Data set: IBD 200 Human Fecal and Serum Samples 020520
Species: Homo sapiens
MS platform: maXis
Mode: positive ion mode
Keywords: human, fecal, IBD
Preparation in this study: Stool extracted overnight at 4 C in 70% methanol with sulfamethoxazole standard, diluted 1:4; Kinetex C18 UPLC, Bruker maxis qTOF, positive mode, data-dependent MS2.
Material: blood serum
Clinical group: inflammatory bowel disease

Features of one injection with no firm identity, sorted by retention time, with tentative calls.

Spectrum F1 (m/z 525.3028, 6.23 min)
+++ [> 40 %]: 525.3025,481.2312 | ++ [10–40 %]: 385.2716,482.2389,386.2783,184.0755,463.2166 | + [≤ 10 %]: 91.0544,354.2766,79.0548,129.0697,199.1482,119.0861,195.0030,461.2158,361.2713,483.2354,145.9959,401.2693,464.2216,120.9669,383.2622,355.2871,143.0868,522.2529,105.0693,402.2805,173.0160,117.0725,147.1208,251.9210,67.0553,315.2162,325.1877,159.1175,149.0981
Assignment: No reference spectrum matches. No formula scored well. Fragments with one fitting formula: 143.0868 C11H11+, 79.0548 C6H7+, 67.0553 C5H7+.

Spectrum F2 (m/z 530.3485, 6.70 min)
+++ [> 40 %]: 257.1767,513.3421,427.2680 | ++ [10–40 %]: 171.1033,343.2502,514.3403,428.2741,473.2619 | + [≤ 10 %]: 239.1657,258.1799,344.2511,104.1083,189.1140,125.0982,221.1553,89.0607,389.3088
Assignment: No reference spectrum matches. No formula scored well. Fragments with one fitting formula: 125.0982 C8H13O+, 104.1083 C5H14NO+.

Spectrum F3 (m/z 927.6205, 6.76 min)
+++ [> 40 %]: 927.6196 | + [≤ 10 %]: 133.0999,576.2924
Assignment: Tentative composition C46H93N2O12P2+. Another ion of the same compound would help confirm this.

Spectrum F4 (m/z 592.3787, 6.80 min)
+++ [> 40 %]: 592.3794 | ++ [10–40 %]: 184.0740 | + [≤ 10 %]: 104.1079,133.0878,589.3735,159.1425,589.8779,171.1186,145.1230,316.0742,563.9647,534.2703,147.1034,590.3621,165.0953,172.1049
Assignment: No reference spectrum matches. No formula scored well. Fragments with one fitting formula: 171.1186 C13H15+, 104.1079 C5H14NO+. Possible markers: 104.1079 (choline).

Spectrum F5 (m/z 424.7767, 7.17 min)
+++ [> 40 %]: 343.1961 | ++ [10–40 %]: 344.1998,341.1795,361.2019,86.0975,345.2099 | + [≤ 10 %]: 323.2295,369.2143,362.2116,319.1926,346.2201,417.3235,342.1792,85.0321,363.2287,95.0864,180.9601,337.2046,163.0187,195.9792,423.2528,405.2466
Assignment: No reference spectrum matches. No formula scored well. Fragments with one fitting formula: 95.0864 C7H11+, 86.0975 C5H12N+.

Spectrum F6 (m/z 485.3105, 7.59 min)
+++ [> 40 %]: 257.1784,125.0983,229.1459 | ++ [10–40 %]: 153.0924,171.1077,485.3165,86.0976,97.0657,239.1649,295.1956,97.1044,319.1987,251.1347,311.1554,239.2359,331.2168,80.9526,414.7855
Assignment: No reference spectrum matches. No formula scored well. Fragments with one fitting formula: 125.0983 C8H13O+, 86.0976 C5H12N+. Possible markers: 86.0976 (leucine or isoleucine immonium).

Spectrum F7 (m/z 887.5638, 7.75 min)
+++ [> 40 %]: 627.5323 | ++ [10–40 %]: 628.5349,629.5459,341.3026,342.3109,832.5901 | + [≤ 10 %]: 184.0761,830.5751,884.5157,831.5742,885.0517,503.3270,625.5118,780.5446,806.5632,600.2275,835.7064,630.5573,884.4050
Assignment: A weak lead: PI 38:4, C47H83O13P, [M+H]+. Estimated probability 0.52.
Peaks:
- 503.3270 C26H47O9+

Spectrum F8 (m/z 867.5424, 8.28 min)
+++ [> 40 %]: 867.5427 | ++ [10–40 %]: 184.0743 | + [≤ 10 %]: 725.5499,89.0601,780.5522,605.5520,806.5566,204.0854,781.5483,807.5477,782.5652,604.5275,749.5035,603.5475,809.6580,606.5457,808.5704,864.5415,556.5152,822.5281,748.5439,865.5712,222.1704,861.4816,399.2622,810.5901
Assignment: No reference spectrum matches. No formula scored well. Neutral losses: CH3NO to 822.5281, C3H2O3 to 781.5483. Fragments with one fitting formula: 89.0601 C4H9O2+. Possible markers: 89.0601 (polyethylene glycol unit).

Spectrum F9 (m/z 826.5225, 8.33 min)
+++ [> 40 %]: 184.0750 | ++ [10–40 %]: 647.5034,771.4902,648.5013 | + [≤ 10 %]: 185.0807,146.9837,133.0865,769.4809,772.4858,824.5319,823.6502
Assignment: Tentative composition C44H77NO11P+. Estimated probability 0.61.
Peaks:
- 772.4858 C40H71NO11P+ (C4H6 lost)
- 771.4902 C41H72O11P+ (C3H5N lost)

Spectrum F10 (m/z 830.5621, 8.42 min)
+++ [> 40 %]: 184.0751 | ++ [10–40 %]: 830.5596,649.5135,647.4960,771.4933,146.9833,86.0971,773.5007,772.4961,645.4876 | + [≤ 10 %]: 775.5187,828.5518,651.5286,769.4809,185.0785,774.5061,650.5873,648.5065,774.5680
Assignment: Tentative composition C48H81NO8P+. Estimated probability 0.59.
Peaks:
- 772.4961 C44H71NO8P+ (C4H10 lost)
- 645.4876 C36H70O7P+
- 86.0971 C5H12N+

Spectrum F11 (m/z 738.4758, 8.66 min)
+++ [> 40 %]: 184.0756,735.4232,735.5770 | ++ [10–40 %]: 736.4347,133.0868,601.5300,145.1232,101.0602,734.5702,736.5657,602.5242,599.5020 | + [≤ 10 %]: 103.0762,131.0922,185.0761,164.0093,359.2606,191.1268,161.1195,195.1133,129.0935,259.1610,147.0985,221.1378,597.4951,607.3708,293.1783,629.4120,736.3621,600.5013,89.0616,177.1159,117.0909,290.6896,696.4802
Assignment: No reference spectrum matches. No formula scored well. Fragments with one fitting formula: 129.0935 C7H13O2+, 89.0616 C4H9O2+.

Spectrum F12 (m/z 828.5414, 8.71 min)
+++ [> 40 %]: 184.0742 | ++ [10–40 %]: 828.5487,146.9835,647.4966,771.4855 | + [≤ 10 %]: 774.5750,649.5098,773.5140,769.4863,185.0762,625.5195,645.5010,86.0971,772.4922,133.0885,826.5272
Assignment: [M+H]+ of C44H78NO11P; a weak lead is CCCCCC=CCC1C(=CC2OC2CCCC(=O)OC(COC(=O)CCCCCCCCCCCCCCC)COP(=O)([O-])OCC[N+](C)(C)C)C(=O)CC1O or something close to it. Estimated probability 0.50.
Peaks:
- 828.5487 precursor
- 771.4855 C41H72O11P+ (C3H7N lost)
- 649.5098 C39H69O7+
- 86.0971 C5H12N+
Ranked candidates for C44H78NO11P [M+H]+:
- 0.40 CCCCCC=CCC1C(=CC2OC2CCCC(=O)OC(COC(=O)CCCCCCCCCCCCCCC)COP(=O)([O-])OCC[N+](C)(C)C)C(=O)CC1O
- 0.06 CCC=CCC(O)C=CC1C2CC(OO2)C1CC=CCCCC(=O)OC(COC(=O)CCCCCCCCCCCCCCC)COP(=O)([O-])OCC[N+](C)(C)C
- 0.54 something else

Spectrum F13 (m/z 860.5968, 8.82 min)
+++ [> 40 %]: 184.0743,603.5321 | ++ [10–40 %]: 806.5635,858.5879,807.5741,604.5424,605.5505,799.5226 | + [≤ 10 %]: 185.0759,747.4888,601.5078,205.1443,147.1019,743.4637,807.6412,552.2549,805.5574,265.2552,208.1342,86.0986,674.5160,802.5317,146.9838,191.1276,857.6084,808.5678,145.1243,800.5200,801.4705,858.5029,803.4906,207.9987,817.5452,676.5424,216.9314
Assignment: Tentative composition C46H87NO11P+. This scan alone may not settle the call. Estimated probability 0.73.
Peaks:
- 806.5635 C42H81NO11P+ (C4H6 lost)
- 802.5317 C42H77NO11P+ (C4H10 lost)
- 747.4888 C39H72O11P+
- 674.5160 C37H73NO7P+
- 601.5078 C35H69O7+
- 265.2552 C18H33O+
- 208.1342 C12H18NO2+
- 205.1443 C10H21O4+
- 147.1019 C7H15O3+
- 145.1243 C8H17O2+
- 86.0986 C5H12N+

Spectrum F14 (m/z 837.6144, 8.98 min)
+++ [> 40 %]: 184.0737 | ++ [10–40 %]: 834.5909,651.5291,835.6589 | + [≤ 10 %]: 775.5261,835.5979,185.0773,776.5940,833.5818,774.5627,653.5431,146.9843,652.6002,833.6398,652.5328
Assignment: Tentative composition C47H86N2O8P+. Estimated probability 0.74.
Peaks:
- 146.9843 C4H4O4P+

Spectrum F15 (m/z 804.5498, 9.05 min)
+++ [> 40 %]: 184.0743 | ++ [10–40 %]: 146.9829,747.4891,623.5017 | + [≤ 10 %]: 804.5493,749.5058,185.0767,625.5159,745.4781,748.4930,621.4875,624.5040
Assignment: Probably PC 38:7, C46H78NO8P, as [M+H]+. This scan alone may not settle the call. Estimated probability 0.77.

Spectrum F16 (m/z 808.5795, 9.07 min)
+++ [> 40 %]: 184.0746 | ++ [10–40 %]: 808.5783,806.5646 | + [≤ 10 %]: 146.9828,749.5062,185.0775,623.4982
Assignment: A weak lead: PC 38:6, C46H80NO8P, [M+H]+. What was isolated is the M+2 isotope of that ion. Estimated probability 0.51.
